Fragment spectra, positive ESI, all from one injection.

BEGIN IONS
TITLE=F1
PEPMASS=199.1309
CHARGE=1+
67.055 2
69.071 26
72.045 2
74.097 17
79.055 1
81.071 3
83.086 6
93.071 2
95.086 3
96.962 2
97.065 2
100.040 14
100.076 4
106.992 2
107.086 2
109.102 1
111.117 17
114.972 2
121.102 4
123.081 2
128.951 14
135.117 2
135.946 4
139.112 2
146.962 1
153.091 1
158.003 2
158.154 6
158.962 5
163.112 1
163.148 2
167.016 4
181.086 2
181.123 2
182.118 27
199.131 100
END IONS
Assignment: By mass alone: 123.081 C8H11O+. tR 1630 s.

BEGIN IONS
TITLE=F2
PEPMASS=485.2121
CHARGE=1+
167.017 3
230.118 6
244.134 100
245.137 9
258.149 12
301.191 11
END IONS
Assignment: No confident match or formula. tR 1630 s.

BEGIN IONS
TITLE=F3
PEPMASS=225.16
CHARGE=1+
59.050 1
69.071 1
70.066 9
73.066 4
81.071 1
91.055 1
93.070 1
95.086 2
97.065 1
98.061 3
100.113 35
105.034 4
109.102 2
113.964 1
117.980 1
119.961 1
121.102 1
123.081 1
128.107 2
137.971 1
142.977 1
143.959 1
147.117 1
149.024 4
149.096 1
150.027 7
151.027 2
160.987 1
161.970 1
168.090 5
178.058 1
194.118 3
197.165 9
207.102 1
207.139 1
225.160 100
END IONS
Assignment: By mass alone: 100.113 C6H14N+, 98.061 C5H8NO+, 95.086 C7H11+. tR 1631 s.

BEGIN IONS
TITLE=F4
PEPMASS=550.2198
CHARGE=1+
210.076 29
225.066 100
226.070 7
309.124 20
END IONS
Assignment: Not annotated. tR 1632 s.

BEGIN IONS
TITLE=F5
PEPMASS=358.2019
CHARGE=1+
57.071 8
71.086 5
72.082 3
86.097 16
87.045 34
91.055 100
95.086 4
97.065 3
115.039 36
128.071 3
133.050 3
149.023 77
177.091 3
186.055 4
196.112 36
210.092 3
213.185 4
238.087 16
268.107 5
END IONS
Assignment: By mass alone: 115.039 C5H7O3+, 91.055 C7H7+, 87.045 C4H7O2+, 86.097 C5H12N+. Possible markers: 91.055 (benzyl or tropylium), 86.097 (leucine or isoleucine immonium). tR 1633 s.

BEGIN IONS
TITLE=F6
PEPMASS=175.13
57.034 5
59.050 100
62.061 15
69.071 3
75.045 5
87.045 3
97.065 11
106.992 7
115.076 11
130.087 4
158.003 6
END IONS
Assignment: Unassigned. tR 1637 s.

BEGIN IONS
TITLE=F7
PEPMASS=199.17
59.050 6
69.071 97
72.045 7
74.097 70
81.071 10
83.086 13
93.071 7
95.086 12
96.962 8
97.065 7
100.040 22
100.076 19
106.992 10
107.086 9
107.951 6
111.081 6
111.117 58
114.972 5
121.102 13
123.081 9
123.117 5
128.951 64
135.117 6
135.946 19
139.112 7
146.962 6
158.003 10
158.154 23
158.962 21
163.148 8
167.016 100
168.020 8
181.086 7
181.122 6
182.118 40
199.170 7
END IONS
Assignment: By mass alone: 158.154 C9H20NO+, 139.112 C9H15O+, 123.117 C9H15+, 111.117 C8H15+, 111.081 C7H11O+, 97.065 C6H9O+, 95.086 C7H11+. tR 1639 s.

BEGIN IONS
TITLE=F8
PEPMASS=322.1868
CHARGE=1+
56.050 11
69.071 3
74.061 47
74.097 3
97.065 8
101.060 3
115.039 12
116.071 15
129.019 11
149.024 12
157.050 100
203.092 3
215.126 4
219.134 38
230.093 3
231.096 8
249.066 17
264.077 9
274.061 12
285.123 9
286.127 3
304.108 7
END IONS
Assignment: By mass alone: 116.071 C5H10NO2+, 115.039 C5H7O3+, 97.065 C6H9O+. tR 1640 s.

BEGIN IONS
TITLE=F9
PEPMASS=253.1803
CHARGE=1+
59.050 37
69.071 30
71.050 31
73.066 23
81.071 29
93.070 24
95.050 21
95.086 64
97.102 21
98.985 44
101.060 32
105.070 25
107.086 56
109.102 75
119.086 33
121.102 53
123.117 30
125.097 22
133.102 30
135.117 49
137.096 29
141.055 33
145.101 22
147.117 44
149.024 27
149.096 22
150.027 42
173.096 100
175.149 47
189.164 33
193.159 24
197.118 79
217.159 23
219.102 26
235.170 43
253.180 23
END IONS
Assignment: By mass alone: 149.096 C10H13O+, 147.117 C11H15+, 141.055 C7H9O3+, 137.096 C9H13O+, 135.117 C10H15+, 133.102 C10H13+, 125.097 C8H13O+, 123.117 C9H15+, 121.102 C9H13+, 119.086 C9H11+, 109.102 C8H13+, 107.086 C8H11+, 105.070 C8H9+, 101.060 C5H9O2+, 97.102 C7H13+, 95.086 C7H11+, 95.050 C6H7O+, 93.070 C7H9+. tR 1642 s.

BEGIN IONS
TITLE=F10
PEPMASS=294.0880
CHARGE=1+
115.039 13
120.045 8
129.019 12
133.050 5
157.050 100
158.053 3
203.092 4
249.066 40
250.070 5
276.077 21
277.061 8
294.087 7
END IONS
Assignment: By mass alone: 115.039 C5H7O3+. tR 1643 s.

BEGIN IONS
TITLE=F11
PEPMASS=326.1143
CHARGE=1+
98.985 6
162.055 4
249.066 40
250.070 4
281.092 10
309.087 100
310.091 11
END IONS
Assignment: No annotation. tR 1650 s.

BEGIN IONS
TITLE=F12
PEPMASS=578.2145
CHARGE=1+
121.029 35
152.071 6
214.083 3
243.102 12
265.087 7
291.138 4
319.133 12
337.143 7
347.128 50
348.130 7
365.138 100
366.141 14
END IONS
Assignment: By mass alone: 152.071 C8H10NO2+. tR 1651 s.

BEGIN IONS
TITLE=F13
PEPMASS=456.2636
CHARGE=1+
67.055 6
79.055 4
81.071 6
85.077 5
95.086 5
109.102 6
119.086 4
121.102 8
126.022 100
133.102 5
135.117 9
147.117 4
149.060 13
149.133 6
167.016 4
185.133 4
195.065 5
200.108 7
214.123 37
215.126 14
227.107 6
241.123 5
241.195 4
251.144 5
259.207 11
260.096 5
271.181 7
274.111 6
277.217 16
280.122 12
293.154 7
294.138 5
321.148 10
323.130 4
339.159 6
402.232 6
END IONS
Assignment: By mass alone: 149.133 C11H17+, 135.117 C10H15+, 121.102 C9H13+, 109.102 C8H13+, 95.086 C7H11+. tR 1651 s.

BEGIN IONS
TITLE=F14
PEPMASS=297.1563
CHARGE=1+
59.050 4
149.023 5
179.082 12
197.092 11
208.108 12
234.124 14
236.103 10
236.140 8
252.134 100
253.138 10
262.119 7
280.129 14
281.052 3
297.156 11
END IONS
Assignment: No annotation. tR 1651 s.

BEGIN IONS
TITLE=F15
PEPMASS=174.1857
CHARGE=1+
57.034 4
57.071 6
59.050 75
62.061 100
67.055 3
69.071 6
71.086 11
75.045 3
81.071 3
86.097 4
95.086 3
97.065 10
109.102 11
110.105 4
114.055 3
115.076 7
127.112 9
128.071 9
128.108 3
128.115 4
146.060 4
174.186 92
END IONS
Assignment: Not annotated. tR 1656 s.

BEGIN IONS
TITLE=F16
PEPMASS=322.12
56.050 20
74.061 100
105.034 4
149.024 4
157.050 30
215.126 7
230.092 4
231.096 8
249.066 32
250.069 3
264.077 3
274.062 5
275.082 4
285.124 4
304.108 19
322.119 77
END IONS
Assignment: Unknown. tR 1657 s.

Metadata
Sample origin: Aspergillus terreus
MS platform: Q Exactive
Project: FAC-MS A terreus
Keywords: FAC-MS
